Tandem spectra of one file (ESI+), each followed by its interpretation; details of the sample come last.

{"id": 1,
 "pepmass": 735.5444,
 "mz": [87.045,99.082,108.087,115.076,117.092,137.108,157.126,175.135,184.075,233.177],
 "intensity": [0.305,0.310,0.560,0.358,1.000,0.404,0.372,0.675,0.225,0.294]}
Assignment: Ion formula probably C42H76N2O6P+. This scan alone may not settle the call. Eluted at 9.4 min.

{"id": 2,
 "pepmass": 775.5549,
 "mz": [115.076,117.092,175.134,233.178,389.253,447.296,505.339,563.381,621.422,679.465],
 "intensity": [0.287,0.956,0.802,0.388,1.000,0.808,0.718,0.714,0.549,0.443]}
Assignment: Small ions: 115.076 C6H11O2+. Eluted at 9.6 min.

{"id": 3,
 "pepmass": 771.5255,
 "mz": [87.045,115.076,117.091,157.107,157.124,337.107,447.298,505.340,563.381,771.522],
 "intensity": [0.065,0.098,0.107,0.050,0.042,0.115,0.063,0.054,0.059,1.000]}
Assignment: Small ions: 117.091 C6H13O2+, 115.076 C6H11O2+, 87.045 C4H7O2+. Eluted at 9.7 min.

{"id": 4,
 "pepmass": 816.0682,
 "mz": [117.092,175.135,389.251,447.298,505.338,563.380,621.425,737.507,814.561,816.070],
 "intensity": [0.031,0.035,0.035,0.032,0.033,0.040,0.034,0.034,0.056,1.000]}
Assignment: Small ions: 117.092 C6H13O2+. Eluted at 9.8 min.

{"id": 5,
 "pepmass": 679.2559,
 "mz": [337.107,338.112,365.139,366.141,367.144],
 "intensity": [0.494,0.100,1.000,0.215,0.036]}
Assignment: Tentative formulas, best first: C28H43N2O17+ (100% of fragment height). Eluted at 9.8 min.

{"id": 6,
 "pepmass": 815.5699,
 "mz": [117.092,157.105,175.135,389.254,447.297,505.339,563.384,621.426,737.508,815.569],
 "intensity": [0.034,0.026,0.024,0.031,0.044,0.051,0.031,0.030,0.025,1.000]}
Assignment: Unknown. Eluted at 9.8 min.

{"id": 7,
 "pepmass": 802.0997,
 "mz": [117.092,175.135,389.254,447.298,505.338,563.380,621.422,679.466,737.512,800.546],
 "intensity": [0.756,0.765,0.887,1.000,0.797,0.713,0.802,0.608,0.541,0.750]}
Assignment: Unassigned. Eluted at 9.9 min.

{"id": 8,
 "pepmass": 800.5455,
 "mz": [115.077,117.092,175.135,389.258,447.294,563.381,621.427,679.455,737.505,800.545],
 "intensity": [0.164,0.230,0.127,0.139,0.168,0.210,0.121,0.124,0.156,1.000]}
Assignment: Ion formula probably C41H80NNaO10P+. This ion alone may not settle the call. Eluted at 9.9 min.

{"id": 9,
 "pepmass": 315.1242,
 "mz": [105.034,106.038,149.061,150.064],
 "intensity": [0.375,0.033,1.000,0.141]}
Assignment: Likely Diethylene glycol dibenzoate, O=C(OCCOCCOC(=O)c1ccccc1)c1ccccc1 or a close isomer (C18H18O5, [M+H]+). Eluted at 10.2 min.
Structure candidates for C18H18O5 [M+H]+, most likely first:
- Diethylene glycol dibenzoate, O=C(OCCOCCOC(=O)c1ccccc1)c1ccccc1 (42%)
- other (58%)

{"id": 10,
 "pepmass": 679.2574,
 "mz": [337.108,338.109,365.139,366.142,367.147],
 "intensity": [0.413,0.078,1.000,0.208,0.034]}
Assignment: Tentative formulas, best first: C33H43O15+ (96% of fragment height). Eluted at 10.3 min.

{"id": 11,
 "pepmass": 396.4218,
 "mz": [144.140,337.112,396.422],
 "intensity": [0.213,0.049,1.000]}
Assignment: Ion formula C26H54NO+; adduct and structure open. This scan alone may not settle the call. Eluted at 10.4 min.

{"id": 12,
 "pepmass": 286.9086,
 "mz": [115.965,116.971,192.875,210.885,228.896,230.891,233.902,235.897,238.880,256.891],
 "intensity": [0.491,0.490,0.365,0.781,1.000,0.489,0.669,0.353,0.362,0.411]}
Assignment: Likely inorganic or metal-containing ion. Eluted at 10.4 min.

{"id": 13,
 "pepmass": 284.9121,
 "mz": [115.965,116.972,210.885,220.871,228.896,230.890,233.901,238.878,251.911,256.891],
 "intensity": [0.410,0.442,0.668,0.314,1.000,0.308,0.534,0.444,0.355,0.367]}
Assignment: Likely inorganic or metal-containing ion. Eluted at 10.5 min.

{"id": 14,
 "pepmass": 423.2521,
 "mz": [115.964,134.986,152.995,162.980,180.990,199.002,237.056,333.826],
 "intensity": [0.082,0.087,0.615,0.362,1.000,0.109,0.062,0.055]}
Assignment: Tentatively dibutyl 2-dibutoxyphosphorylbutanedioate, CCCCOC(=O)CC(C(=O)OCCCC)P(=O)(OCCCC)OCCCC (C20H39O7P, [M+H]+). Class: Organic phosphonic acids and derivatives. Eluted at 10.6 min.
Structure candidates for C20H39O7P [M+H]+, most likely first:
- dibutyl 2-dibutoxyphosphorylbutanedioate, CCCCOC(=O)CC(C(=O)OCCCC)P(=O)(OCCCC)OCCCC (63%)
- other (37%)

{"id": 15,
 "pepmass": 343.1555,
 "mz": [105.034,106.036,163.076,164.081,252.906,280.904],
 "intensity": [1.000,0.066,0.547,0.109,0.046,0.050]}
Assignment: Ion formula probably C20H23O5+. This ion alone may not settle the call. Eluted at 10.6 min.

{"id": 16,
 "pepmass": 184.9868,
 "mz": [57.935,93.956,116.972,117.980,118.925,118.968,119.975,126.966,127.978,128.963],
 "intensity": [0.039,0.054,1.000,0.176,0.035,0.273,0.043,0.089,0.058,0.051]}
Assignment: Likely inorganic or metal-containing ion. Eluted at 10.6 min.

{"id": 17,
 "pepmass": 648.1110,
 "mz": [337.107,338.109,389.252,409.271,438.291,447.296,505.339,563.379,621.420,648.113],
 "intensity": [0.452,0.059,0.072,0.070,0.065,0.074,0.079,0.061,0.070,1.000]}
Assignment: No confident match or formula. Eluted at 10.9 min.

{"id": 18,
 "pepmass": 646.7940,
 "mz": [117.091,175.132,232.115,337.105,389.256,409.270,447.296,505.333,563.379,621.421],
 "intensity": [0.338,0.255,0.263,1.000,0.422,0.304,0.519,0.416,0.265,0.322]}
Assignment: Small ions: 117.091 C6H13O2+. Eluted at 10.9 min.

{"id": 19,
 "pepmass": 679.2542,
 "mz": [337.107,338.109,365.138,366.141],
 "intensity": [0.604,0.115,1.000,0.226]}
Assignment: Tentative formulas, best first: C40H39O10+ (94% of fragment height). Eluted at 10.9 min.

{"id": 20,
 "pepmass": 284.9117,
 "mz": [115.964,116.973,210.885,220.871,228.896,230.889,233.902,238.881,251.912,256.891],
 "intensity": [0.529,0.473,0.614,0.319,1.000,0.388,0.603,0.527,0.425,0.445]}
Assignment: Likely inorganic or metal-containing ion. Eluted at 11.0 min.

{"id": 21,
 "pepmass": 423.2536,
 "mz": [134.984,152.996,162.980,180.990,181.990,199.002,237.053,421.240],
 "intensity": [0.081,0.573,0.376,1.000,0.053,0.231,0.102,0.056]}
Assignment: Likely formula C20H39O7P ([M+H]+, ion C20H40O7P+). This scan alone may not settle the call. Eluted at 11.1 min.
Structure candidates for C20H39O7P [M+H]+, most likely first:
- dibutyl 2-dibutoxyphosphorylbutanedioate, CCCCOC(=O)CC(C(=O)OCCCC)P(=O)(OCCCC)OCCCC (45%)
- other (55%)

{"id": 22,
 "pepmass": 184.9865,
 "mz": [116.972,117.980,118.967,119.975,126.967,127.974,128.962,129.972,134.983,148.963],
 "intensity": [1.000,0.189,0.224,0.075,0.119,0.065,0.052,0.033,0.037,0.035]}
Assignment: Likely inorganic or metal-containing ion. Eluted at 11.2 min.

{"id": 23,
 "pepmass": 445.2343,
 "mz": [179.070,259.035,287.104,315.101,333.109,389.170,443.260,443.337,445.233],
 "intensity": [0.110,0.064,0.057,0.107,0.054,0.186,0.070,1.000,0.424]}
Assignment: Neutral losses: C4H8 to 389.170. Ion formula probably C20H39NaO7P+. This ion alone may not settle the call. Much of the strong signal is not assigned to this ion. Eluted at 11.2 min.

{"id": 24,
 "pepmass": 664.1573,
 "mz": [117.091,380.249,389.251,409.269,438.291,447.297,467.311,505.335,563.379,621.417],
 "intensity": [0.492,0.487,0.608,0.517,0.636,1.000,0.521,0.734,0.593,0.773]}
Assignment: Small ions: 117.091 C6H13O2+. Eluted at 11.2 min.

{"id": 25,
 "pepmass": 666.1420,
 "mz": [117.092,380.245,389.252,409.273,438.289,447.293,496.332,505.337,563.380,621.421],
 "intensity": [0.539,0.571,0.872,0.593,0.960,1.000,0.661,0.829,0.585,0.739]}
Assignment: No annotation. Eluted at 11.2 min.

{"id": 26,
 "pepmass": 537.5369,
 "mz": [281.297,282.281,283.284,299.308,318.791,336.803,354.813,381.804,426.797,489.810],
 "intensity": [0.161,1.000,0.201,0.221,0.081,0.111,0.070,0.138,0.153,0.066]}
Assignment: Ion formula C34H69N2O2+; adduct and structure open. This scan alone may not settle the call. Eluted at 11.4 min.

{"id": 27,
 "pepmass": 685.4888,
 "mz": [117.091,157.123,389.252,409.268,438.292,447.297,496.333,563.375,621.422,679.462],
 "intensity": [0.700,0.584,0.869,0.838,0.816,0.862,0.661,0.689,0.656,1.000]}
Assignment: Small ions: 157.123 C9H17O2+. Eluted at 11.4 min.

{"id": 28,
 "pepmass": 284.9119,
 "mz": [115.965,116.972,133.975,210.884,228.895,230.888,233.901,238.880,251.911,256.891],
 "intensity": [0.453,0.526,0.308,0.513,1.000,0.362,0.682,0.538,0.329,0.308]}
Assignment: Likely inorganic or metal-containing ion. Eluted at 11.5 min.

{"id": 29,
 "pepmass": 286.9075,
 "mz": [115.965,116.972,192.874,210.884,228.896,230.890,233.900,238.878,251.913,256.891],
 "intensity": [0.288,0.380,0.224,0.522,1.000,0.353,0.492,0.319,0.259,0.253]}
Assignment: Likely inorganic or metal-containing ion. Eluted at 11.6 min.

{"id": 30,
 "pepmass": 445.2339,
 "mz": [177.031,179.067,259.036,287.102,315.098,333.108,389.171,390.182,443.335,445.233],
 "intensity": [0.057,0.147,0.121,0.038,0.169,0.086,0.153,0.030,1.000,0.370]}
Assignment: Neutral losses: C4H8 to 389.171. Assigned ions: 389.171 C16H31NaO7P+, 315.098 C12H21NaO6P+, 179.067 C8H12NaO3+. Ion formula probably C20H39NaO7P+. Eluted at 11.7 min.

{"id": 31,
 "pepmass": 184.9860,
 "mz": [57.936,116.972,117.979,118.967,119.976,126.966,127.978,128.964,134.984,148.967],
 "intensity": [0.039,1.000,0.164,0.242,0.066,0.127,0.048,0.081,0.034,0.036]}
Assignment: Likely inorganic or metal-containing ion. Eluted at 11.8 min.

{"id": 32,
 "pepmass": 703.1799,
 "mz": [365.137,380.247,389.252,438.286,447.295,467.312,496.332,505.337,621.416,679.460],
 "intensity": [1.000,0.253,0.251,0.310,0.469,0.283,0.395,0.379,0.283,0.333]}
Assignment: Unknown. Eluted at 12.0 min.

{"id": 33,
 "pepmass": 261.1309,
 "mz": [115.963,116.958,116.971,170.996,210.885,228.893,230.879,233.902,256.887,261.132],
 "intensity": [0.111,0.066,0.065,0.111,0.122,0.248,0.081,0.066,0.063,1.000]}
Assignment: Likely inorganic or metal-containing ion. Eluted at 12.0 min.

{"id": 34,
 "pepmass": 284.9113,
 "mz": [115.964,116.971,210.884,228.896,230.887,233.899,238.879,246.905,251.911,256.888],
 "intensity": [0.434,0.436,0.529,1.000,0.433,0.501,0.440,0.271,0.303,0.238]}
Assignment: Likely inorganic or metal-containing ion. Eluted at 12.1 min.

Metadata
Species: Homo sapiens
Instrument: maXis
Preparation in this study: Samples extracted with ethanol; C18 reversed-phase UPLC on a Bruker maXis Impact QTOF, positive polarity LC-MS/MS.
Study design: Untargeted metabolomics of late preterm infants sampled at three body sites: skin, oral cavity and stool. The design compares the metabolite profiles of the body sites, with solvent and swab blanks and standard mixes as controls.
Run details: clinical group: healthy late preterm infant; method: C18 RP-UPLC maXis Impact positive mode; material: oral cavity swab
Keywords: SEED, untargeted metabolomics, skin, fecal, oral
